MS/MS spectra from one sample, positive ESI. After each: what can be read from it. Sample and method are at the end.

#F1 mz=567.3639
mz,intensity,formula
567.3636,100,C30H51N2O8+ (precursor)
486.2892,6,
485.2857,38,C24H41N2O8+
324.2168,10,C18H30NO4+
284.1855,6,C15H26NO4+
228.1231,7,C11H18NO4+
202.1074,89,C9H16NO4+
145.0496,7,C6H9O4+
123.1168,17,C9H15+
84.0808,15,C5H10N+
What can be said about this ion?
Likely formula C30H50N2O8 ([M+H]+, ion C30H51N2O8+). Confidence 0.89. Eluted at 2.9 min.

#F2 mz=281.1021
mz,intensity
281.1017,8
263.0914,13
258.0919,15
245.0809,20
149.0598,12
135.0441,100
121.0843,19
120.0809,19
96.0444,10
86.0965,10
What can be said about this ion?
Candidate ion formulas, none certain: C14H17O6+ (score 0.82, explains 61%). If right, neutral C14H16O6, [M+H]+. If C14H17O6+: main product ions: 263.0914 C14H15O5+, 245.0809 C14H13O4+, 149.0598 C9H9O2+, 135.0441 C8H7O2+. Precursor loses H2O to 263.0914, 2 H2O to 245.0809, C5H8O4 to 149.0598, C6H10O4 to 135.0441. Eluted at 2.9 min.

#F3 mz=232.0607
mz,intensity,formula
232.0604,52,C12H10NO4+ (precursor)
163.0583,5,
162.0549,100,C9H8NO2+
Which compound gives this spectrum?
Best ion formula, uncertain: C12H10NO4+. Another ion of the same compound would help confirm this. Confidence 0.52. Eluted at 3.0 min.

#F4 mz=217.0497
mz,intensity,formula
217.0495,100,C12H9O4+ (precursor)
200.0706,24,
199.0743,6,
190.0580,5,
189.0546,80,C11H9O3+
175.0867,7,
156.0113,9,
118.0651,4,
105.0699,5,
100.0393,14,
Which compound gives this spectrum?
Best ion formula, uncertain: C12H9O4+. Confidence 0.81. Eluted at 3.0 min.

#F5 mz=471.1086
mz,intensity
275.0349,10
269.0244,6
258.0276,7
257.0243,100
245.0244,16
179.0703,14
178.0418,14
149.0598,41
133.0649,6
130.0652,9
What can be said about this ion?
Candidate ion formulas, none certain: C21H25Cl2N2O6+ (score 0.25, explains 100%). Fragments with one fitting formula: 130.0652 C9H8N+. Eluted at 3.0 min.

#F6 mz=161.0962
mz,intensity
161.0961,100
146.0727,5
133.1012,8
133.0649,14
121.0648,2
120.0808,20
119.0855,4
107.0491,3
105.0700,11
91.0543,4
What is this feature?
Precursor loses CO to 133.1012, C2H4 to 133.0649, C2H2O to 119.0855. Fragments with one fitting formula: 133.1012 C10H13+, 121.0648 C8H9O+, 120.0808 C8H10N+, 119.0855 C9H11+, 107.0491 C7H7O+, 105.0700 C8H9+, 91.0543 C7H7+. Commonly read as 120.0808 (phenylalanine immonium), 91.0543 (benzyl or tropylium), though other structures fit. Eluted at 3.0 min.

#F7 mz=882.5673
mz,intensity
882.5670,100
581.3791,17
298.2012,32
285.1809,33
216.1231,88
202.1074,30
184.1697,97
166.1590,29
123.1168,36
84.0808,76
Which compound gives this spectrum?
Fragments with one fitting formula: 166.1590 C11H20N+, 123.1168 C9H15+, 84.0808 C5H10N+. Commonly read as 84.0808 (lysine or pipecolate immonium), though other structures fit. Eluted at 3.0 min.

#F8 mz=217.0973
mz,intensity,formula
189.0558,19,
188.0707,14,C11H10NO2+
177.0547,15,
175.0868,57,C10H11N2O+
158.0601,18,C10H8NO+
157.0761,20,C10H9N2+
133.0649,20,C9H9O+
118.0651,28,C8H8N+
100.0393,100,C4H6NO2+
72.0445,24,C3H6NO+
What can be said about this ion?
[M+H]+ of C12H12N2O2; best candidate, uncertain: N-Acetyl-beta-oxotryptamine, CC(=O)NCC(=O)c1c[nH]c2ccccc12. Likely class: Indoles and derivatives. Confidence 0.69. Eluted at 3.0 min.
Possible structures for C12H12N2O2 [M+H]+ (probability): N-Acetyl-beta-oxotryptamine, CC(=O)NCC(=O)c1c[nH]c2ccccc12 (69%); N-[(1S)-1-(1H-indol-3-yl)-2-oxoethyl]acetamide, CC(=O)NC(C=O)c1c[nH]c2ccccc12 (4%); other (27%)

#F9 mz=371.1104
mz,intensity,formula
371.1103,100,C18H20NaO7+ (precursor)
354.1010,5,
353.0996,36,C18H18NaO6+
283.0578,2,C14H12NaO5+
269.0787,3,C14H14NaO4+
147.0653,8,C6H11O4+
135.0442,4,C8H7O2+
129.0547,6,C6H9O3+
111.0441,3,C6H7O2+
101.0598,3,C5H9O2+
What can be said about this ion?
Likely formula C18H20O7 ([M+Na]+, ion C18H20NaO7+). Confidence 0.87. Eluted at 3.0 min.

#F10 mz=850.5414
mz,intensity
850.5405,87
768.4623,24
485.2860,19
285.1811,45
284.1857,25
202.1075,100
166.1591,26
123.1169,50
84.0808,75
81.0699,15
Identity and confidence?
Fragments with one fitting formula: 166.1591 C11H20N+, 123.1169 C9H15+, 84.0808 C5H10N+, 81.0699 C6H9+. Commonly read as 84.0808 (lysine or pipecolate immonium), though other structures fit. Eluted at 3.0 min.

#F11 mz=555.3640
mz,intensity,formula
555.3642,100,C29H51N2O8+ (precursor)
423.3221,21,C24H43N2O4+
298.2014,55,C16H28NO4+
216.1232,42,C10H18NO4+
166.1592,22,C11H20N+
159.0654,8,C7H11O4+
140.1435,25,C9H18N+
123.1169,26,C9H15+
84.0809,48,C5H10N+
58.0655,41,C3H8N+
Annotation?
Likely formula C29H50N2O8 ([M+H]+, ion C29H51N2O8+). Confidence 0.90. Eluted at 3.0 min.

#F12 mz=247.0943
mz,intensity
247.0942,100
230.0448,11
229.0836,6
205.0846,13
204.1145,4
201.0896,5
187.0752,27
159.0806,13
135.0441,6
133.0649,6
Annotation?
Precursor loses H2O to 229.0836, C2H2O to 205.0846, CH2O2 to 201.0896. Eluted at 3.0 min.

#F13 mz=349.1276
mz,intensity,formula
349.1255,29,C18H21O7+ (precursor)
331.1169,19,C18H19O6+
313.1072,14,C18H17O5+
308.1186,19,
307.1151,66,
247.0951,12,
229.0860,23,C14H13O3+
175.0753,13,C11H11O2+
139.0391,100,C7H7O3+
86.0601,15,
What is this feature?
Best ion formula, uncertain: C18H21O7+. Another ion of the same compound would help confirm this. Confidence 0.55. Eluted at 3.1 min.

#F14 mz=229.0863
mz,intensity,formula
229.0846,62,C14H13O3+ (precursor)
210.1125,24,
201.0871,7,
193.1223,7,
188.0790,6,
187.0751,100,C12H11O2+
183.0801,7,C13H11O+
168.1016,9,
159.0804,25,C11H11O+
69.0712,11,
Annotation?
Best ion formula, uncertain: C14H13O3+. Another ion of the same compound would help confirm this. Confidence 0.89. Eluted at 3.1 min.

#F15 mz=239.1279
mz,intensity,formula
221.0812,8,
203.1063,5,C13H15O2+
199.1157,5,
198.1126,100,
185.0963,5,C13H13O+
181.0860,6,C10H13O3+
153.0910,9,C9H13O2+
135.0441,96,C8H7O2+
133.0649,16,C9H9O+
57.0332,8,C3H5O+
Annotation?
Likely formula C13H18O4 ([M+H]+, ion C13H19O4+). Confidence 0.78. Eluted at 3.1 min.

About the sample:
Source: Alternaria
MS platform: Q Exactive
This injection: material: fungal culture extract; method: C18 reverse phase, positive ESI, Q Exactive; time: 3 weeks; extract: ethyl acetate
Title: Chemical and Genetic Fungal Diversity
MassIVE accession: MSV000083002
